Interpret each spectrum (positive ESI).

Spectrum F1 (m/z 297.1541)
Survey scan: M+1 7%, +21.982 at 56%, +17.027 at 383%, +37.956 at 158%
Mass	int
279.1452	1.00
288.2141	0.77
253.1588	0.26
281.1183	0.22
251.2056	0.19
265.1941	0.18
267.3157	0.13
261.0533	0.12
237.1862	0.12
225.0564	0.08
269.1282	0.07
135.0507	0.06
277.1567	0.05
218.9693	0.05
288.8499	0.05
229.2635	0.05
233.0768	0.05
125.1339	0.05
Best ion formula, uncertain: C12H25O8+. A better scan would help confirm this. Much of the strong signal is not assigned to this ion. Observed at 1848 s. Collision energy 35.

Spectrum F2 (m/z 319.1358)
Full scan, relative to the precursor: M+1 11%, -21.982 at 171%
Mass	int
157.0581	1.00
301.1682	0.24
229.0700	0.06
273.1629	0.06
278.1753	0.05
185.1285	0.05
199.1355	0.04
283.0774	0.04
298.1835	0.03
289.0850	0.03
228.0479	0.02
Best ion formula, uncertain: C12H24NaO8+. This ion alone may not settle the call. Much of the strong signal is not assigned to this ion. Observed at 1851 s. Collision energy 35.

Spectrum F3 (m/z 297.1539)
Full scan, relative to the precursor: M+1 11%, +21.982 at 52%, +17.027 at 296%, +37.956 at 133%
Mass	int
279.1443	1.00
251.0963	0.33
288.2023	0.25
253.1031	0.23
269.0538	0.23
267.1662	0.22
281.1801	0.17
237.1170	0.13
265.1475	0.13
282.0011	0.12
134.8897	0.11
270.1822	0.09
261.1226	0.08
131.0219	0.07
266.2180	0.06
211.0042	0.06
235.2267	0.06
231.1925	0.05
Best ion formula, uncertain: C12H25O8+. A better scan would help confirm this. Much of the strong signal is not assigned to this ion. Observed at 1853 s. Collision energy 35.

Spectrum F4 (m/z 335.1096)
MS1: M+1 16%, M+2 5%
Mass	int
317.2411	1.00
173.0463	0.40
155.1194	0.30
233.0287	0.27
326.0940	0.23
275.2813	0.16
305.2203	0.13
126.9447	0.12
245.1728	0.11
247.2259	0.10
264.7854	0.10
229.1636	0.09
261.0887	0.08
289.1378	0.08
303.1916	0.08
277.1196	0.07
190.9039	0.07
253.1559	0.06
Best ion formula, uncertain: C12H24KO8+. This ion alone may not settle the call. Much of the strong signal is not assigned to this ion. Observed at 1863 s. Collision energy 35.

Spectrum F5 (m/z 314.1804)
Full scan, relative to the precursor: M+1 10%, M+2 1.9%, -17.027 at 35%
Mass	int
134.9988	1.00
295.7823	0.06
Best ion formula, uncertain: C12H28NO8+. This ion alone may not settle the call. Much of the strong signal is not assigned to this ion. Observed at 1866 s. Collision energy 35.

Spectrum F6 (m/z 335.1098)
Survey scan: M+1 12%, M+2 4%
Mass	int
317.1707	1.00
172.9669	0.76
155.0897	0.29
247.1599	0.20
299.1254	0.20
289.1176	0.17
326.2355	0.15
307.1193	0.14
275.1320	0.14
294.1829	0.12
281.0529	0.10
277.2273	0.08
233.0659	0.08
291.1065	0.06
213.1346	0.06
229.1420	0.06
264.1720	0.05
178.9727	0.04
Best ion formula, uncertain: C12H24KO8+. This ion alone may not settle the call. Much of the strong signal is not assigned to this ion. Observed at 1867 s. Collision energy 35.

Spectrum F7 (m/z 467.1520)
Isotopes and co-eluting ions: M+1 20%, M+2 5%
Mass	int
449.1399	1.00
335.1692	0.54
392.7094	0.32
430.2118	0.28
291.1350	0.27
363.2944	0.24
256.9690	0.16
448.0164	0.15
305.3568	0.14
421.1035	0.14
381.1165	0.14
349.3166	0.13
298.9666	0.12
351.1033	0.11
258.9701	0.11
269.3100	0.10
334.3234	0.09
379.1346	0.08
Best ion formula, uncertain: C20H28NaO11+. Observed at 1869 s. Collision energy 35.

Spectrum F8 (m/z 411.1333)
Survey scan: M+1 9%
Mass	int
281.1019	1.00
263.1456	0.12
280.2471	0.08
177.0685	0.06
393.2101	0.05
Candidate ion formulas, none certain: C17H23N4O6S+ (56% of fragment height). Observed at 1901 s. Collision energy 35.

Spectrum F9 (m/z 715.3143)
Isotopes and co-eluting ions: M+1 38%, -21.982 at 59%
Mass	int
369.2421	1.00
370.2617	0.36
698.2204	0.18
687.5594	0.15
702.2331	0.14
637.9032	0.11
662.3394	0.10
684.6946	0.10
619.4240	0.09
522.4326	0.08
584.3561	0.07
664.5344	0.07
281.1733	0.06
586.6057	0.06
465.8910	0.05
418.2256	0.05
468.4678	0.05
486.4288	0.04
Best ion formula, uncertain: C32H52NaO16+. Confidence 0.57. Observed at 1927 s. Collision energy 35.
Peak assignments: m/z 369.2421 C24H33O3+; m/z 281.1733 C14H26NaO4+

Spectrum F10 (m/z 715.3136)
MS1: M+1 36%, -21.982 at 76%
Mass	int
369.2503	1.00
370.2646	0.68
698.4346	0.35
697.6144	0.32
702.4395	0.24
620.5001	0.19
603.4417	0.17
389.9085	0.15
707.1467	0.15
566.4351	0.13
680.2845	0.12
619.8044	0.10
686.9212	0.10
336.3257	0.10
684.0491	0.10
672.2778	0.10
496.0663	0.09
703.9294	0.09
Best ion formula, uncertain: C32H52NaO16+. Much of the strong signal is not assigned to this ion. Observed at 1929 s. Collision energy 35.

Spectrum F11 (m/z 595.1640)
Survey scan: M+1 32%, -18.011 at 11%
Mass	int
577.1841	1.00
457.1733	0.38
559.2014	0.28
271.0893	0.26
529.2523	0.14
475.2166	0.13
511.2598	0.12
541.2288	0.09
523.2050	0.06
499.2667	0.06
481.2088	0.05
Best ion formula, uncertain: C27H31O15+. A better scan would help confirm this. Much of the strong signal is not assigned to this ion. Observed at 2028 s. Collision energy 35.

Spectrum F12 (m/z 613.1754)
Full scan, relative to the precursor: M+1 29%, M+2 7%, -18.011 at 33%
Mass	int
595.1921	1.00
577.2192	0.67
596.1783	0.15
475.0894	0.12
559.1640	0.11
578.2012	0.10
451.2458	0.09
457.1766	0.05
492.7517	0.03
Best ion formula, uncertain: C27H33O16+. This ion alone may not settle the call. Much of the strong signal is not assigned to this ion. Observed at 2028 s. Collision energy 35.

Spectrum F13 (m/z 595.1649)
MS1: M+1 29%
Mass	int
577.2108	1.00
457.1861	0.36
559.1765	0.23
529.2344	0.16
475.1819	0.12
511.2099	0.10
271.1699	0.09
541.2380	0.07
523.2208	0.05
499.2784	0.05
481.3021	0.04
Best ion formula, uncertain: C27H31O15+. A better scan would help confirm this. Much of the strong signal is not assigned to this ion. Observed at 2032 s. Collision energy 35.

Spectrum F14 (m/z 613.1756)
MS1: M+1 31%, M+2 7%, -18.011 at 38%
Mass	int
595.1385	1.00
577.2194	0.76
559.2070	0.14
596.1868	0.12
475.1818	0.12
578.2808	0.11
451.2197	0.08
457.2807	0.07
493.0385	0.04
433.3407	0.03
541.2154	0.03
Best ion formula, uncertain: C27H33O16+. This ion alone may not settle the call. Much of the strong signal is not assigned to this ion. Observed at 2033 s. Collision energy 35.

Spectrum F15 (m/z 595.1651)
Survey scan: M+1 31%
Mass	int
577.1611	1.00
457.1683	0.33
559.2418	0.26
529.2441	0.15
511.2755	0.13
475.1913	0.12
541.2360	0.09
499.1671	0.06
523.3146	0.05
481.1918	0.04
Best ion formula, uncertain: C27H31O15+. A better scan would help confirm this. Observed at 2038 s. Collision energy 35.

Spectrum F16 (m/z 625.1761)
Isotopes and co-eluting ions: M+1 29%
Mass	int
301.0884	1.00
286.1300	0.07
Best ion formula, uncertain: C28H33O16+. A better scan would help confirm this. Observed at 2050 s. Collision energy 35.

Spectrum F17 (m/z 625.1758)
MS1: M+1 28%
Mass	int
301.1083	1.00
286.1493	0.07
Best ion formula, uncertain: C28H33O16+. A better scan would help confirm this. Confidence 0.88. Observed at 2053 s. Collision energy 35.
Peak assignments: m/z 301.1083 C17H17O5+

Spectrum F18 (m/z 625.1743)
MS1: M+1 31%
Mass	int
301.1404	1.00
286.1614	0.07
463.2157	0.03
Best ion formula, uncertain: C28H33O16+. A better scan would help confirm this. Observed at 2074 s. Collision energy 35.

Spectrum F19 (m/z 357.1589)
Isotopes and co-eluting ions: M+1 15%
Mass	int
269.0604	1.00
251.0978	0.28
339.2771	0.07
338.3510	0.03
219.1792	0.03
Candidate ion formulas, none certain: C23H21N2O2+ (39% of fragment height). Observed at 2083 s. Collision energy 35.

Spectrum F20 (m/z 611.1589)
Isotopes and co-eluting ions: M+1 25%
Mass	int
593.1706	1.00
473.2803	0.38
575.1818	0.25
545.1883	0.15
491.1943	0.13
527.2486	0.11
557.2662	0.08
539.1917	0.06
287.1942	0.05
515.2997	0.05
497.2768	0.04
Best ion formula, uncertain: C27H31O16+. A better scan would help confirm this. Much of the strong signal is not assigned to this ion. Observed at 2087 s. Collision energy 35.

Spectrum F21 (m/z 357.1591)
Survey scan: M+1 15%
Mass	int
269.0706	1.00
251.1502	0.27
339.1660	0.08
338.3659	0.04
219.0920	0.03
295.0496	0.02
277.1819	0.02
Candidate ion formulas, none certain: C15H25N4O4S+ (66% of fragment height). Observed at 2088 s. Collision energy 35.

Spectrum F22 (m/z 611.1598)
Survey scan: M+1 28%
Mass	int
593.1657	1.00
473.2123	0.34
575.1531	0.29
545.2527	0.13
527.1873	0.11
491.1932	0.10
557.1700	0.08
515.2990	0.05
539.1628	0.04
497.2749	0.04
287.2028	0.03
Best ion formula, uncertain: C27H31O16+. A better scan would help confirm this. Much of the strong signal is not assigned to this ion. Observed at 2092 s. Collision energy 35.

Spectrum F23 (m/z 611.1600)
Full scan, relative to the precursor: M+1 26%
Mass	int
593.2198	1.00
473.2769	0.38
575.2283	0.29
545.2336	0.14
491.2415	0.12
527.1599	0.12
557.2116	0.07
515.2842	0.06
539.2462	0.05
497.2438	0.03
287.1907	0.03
Best ion formula, uncertain: C27H31O16+. Much of the strong signal is not assigned to this ion. Observed at 2096 s. Collision energy 35.

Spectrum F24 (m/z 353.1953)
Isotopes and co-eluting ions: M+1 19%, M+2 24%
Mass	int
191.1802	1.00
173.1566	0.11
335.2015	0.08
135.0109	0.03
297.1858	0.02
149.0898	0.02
Candidate ion formulas, none certain: C19H29O6+ (33% of fragment height). Observed at 2102 s. Collision energy 35.

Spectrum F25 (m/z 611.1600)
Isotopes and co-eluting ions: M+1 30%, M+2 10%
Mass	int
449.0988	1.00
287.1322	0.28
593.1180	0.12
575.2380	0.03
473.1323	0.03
Ion formula C27H31O16+; adduct and structure open. A better scan would help confirm this. Much of the strong signal is not assigned to this ion. Observed at 2121 s. Collision energy 35.

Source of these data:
Listed for the study as a whole: Petroselinum crispum, blank sample
Acquired on: LTQ-FT (Thermo Fisher Scientific)
Sample: treatment: cultivation shelf grown, 15N labeled; tissue: shoot; cultivar: Paramount; organism: Petroselinum crispum
Dataset: LC-MS analysis of parsley
Accession: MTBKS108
